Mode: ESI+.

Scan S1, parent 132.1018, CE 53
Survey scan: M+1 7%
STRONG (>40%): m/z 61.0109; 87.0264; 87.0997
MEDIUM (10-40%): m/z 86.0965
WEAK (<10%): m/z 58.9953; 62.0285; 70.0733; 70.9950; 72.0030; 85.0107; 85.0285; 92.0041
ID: Ion C6H14NO2+, likely [M+H]+ of C6H13NO2; structure open. Much of the strong signal is not assigned to this ion. Observed at 9.2 min.

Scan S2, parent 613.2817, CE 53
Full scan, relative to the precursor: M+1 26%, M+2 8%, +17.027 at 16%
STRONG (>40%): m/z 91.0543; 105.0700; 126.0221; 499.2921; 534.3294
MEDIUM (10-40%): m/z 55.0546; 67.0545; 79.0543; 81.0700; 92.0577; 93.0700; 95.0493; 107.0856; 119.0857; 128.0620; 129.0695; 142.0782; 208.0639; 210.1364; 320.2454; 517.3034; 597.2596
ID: By mass alone: 119.0857 C9H11+, 107.0856 C8H11+, 105.0700 C8H9+, 95.0493 C6H7O+, 93.0700 C7H9+, 91.0543 C7H7+, 81.0700 C6H9+, 79.0543 C6H7+, 67.0545 C5H7+, 55.0546 C4H7+. Commonly read as 91.0543 (benzyl or tropylium), though other structures fit. Formula candidates: C26H49N2O10S2+ (score 0.26, explains 96%). Observed at 9.2 min.

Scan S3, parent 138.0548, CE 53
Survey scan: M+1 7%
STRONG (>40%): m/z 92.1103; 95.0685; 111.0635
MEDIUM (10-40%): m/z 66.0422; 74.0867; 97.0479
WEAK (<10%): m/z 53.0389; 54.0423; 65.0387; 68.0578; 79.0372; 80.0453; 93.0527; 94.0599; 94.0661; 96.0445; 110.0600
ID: Ion formula probably C7H8NO2+. Much of the strong signal is not assigned to this ion. Observed at 10.1 min.

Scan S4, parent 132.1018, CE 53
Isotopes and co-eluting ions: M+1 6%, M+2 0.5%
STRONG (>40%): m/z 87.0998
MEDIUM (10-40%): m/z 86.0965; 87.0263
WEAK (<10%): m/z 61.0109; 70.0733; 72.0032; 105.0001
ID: Composition C6H14NO2+; not identified further. Possibly formed in the source. Much of the strong signal is not assigned to this ion. Observed at 9.6 min.

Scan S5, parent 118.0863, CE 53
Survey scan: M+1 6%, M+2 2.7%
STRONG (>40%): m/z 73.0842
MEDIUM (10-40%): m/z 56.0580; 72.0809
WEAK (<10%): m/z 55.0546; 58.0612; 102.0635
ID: Composition C5H12NO2+; not identified further. Much of the strong signal is not assigned to this ion. Observed at 9.5 min.

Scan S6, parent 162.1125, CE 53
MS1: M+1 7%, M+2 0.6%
STRONG (>40%): m/z 60.0811 [C3H10N+ (loss of C4H6O3)]; 105.0433; 123.0554
MEDIUM (10-40%): m/z 57.0337 [C3H5O+ (loss of C4H11NO2)]; 58.0655 [C3H8N+ (loss of C4H8O3)]; 59.0732; 61.0845; 80.0496 [C5H6N+ (loss of C2H10O3)]; 85.0285 [C4H5O2+ (loss of C3H11NO)]; 86.0318; 87.0325; 96.0445 [C5H6NO+ (loss of C2H10O2)]; 102.0915 [C5H12NO+ (loss of C2H4O2)]; 103.0391 [C4H7O3+ (loss of C3H9N)]; 104.0425; 104.0965; 106.0288
WEAK (<10%): m/z 59.0686; 75.0756; 76.0879; 78.0337 [C5H4N+ (loss of C2H12O3)]; 103.0948
ID: Composition C7H16NO3+; not identified further. Likely class: Organonitrogen compounds. Observed at 10.4 min.

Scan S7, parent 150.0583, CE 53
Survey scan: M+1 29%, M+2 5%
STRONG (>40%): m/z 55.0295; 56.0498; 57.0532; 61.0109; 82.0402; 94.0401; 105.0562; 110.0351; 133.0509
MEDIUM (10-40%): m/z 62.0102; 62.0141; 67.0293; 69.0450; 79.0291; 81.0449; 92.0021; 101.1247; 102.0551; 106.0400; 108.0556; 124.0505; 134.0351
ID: Precursor loses CH4S to 102.0551. By mass alone: 102.0551 C4H8NO2+, 56.0498 C3H6N+. Observed at 10.1 min.

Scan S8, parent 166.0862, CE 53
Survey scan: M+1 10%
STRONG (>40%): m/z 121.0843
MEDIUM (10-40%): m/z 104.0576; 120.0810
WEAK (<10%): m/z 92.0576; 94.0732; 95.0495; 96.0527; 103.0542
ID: Composition C9H12NO2+; not identified further. Much of the strong signal is not assigned to this ion. Observed at 10.0 min.

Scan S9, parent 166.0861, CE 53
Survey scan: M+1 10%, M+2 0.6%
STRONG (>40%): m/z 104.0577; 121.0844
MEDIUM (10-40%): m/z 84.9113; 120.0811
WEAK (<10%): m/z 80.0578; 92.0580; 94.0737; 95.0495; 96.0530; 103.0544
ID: Composition C9H12NO2+; not identified further. Much of the strong signal is not assigned to this ion. Observed at 10.4 min.

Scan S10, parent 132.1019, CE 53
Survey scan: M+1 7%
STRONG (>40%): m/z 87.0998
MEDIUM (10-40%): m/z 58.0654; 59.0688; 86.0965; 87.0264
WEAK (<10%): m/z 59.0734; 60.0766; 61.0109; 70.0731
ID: Ion C6H14NO2+, likely [M+H]+ of C6H13NO2; structure open. Much of the strong signal is not assigned to this ion. Observed at 10.0 min.

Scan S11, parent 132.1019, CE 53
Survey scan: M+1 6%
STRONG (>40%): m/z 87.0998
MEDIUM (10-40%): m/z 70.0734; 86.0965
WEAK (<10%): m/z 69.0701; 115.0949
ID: Composition C6H14NO2+; not identified further. Possibly formed in the source. Much of the strong signal is not assigned to this ion. Observed at 8.9 min.

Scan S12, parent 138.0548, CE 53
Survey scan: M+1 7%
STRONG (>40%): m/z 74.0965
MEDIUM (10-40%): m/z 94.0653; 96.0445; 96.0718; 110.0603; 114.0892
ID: Composition C7H8NO2+; not identified further. Much of the strong signal is not assigned to this ion. Observed at 10.1 min.

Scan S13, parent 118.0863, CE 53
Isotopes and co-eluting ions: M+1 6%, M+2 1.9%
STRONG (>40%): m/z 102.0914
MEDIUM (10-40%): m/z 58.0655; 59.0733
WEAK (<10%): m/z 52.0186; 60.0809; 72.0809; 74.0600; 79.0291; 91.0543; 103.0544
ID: Composition C5H12NO2+; not identified further. Observed at 9.8 min.

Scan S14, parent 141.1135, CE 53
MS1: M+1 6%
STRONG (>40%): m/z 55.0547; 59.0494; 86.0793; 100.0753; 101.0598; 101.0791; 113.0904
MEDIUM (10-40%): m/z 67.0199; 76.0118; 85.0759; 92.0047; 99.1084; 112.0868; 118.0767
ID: Ion formula probably C6H13N4+. A better scan would help confirm this. Much of the strong signal is not assigned to this ion. Observed at 9.5 min.

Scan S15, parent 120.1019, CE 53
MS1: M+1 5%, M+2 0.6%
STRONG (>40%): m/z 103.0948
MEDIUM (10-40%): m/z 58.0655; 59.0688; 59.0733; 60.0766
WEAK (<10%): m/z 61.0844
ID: Ion formula probably C5H14NO2+. Much of the strong signal is not assigned to this ion. Observed at 9.2 min.

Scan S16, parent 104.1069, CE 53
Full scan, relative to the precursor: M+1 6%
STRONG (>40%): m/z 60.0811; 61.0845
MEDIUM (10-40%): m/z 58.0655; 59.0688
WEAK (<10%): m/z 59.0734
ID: Composition C5H14NO+; not identified further. Possibly formed in the source. Much of the strong signal is not assigned to this ion. Observed at 8.9 min.

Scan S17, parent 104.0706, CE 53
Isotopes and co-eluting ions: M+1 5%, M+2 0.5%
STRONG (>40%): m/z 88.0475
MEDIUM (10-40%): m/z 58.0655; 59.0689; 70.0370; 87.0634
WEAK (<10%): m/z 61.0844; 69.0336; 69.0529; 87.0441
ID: Ion C4H10NO2+, likely [M+H]+ of C4H9NO2; structure open. Much of the strong signal is not assigned to this ion. Observed at 10.3 min.

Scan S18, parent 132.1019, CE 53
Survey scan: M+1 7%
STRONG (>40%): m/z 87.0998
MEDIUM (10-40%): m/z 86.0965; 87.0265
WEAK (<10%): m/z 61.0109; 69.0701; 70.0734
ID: Ion C6H14NO2+, likely [M+H]+ of C6H13NO2; structure open. Much of the strong signal is not assigned to this ion. Observed at 10.4 min.

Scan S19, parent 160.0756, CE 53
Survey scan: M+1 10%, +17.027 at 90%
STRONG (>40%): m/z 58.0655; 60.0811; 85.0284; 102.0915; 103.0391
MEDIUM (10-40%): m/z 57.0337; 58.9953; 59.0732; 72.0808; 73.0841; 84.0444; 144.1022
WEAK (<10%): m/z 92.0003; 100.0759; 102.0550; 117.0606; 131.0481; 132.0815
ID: Composition C10H10NO+; not identified further. A better scan would help confirm this. Much of the strong signal is not assigned to this ion. Observed at 9.6 min.

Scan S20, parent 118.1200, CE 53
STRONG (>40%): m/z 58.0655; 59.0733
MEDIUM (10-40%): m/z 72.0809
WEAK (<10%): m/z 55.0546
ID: By mass alone: 72.0809 C4H10N+, 58.0655 C3H8N+. The spectrum may be mixed. Observed at 10.2 min.

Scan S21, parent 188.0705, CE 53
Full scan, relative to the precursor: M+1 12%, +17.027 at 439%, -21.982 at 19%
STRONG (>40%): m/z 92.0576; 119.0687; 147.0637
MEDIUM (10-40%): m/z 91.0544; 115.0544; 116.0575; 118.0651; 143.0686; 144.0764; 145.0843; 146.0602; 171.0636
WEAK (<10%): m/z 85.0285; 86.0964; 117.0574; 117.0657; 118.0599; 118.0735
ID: Composition C11H10NO2+; not identified further. Much of the strong signal is not assigned to this ion. Observed at 8.9 min.

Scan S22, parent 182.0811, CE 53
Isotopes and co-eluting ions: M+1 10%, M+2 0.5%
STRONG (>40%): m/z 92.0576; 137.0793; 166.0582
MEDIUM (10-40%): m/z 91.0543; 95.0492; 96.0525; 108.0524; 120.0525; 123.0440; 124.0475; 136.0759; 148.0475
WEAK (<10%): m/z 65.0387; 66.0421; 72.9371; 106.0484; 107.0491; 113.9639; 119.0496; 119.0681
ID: Composition C9H12NO3+; not identified further. Much of the strong signal is not assigned to this ion. Observed at 9.8 min.

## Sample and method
Source: Mus musculus
MS platform: Thermo Q Exactive Orbitrap
Sample: treatment: vehicle (saline); time: 4 h after injection; material: duodenum intestinal content; treatment group: Vehicle; chromatography: HILIC; Merck SeQuant ZIC-HILIC (150 x 2.1 mm, 5 µm); sample source: Intestinal content
Project: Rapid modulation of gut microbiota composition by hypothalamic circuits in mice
